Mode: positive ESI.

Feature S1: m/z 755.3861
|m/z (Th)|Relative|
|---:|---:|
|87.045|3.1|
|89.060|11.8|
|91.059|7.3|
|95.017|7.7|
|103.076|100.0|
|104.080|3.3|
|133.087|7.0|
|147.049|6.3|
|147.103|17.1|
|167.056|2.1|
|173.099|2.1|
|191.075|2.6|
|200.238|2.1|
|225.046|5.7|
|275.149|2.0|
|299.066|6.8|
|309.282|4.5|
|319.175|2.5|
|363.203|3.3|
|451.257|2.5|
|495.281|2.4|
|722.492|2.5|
Low-mass fragments fit 89.060 C4H9O2+. Retention time: 645 s.

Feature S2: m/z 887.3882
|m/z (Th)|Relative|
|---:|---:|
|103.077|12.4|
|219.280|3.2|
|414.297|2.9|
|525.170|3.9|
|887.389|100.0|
Tentatively 1,4,7,14,17,20-hexaoxacyclohexacosane-8,13,21,26-tetrone, O=C1CCCCC(=O)OCCOCCOC(=O)CCCCC(=O)OCCOCCO1 (C20H32O10, [2M+Na]+). Another ion of the same compound would help confirm this. Retention time: 660 s.
Peak assignments: m/z 103.077 C5H11O2+; m/z 525.170 C17H33O18+; m/z 887.389 C40H64NaO20+ (precursor)

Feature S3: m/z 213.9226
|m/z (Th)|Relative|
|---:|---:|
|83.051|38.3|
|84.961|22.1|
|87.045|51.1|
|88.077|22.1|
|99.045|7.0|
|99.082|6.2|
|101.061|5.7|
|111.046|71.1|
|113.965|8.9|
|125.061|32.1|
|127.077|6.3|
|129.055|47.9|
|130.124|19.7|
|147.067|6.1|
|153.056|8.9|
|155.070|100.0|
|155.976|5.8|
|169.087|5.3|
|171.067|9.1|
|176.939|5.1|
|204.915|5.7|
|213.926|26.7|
Reads as iron adduct ion (FeC5H3N2O2Cl+). This scan alone may not settle the call. Retention time: 720 s.

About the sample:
Organism or sample type: Homo sapiens
Instrument: Q Exactive
Preparation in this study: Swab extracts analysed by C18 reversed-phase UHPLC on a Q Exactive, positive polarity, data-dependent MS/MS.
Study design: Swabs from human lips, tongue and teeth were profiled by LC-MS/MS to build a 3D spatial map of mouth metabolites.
Material: mouth swab
Method: C18 RP-UHPLC, Q Exactive, positive mode
Dataset: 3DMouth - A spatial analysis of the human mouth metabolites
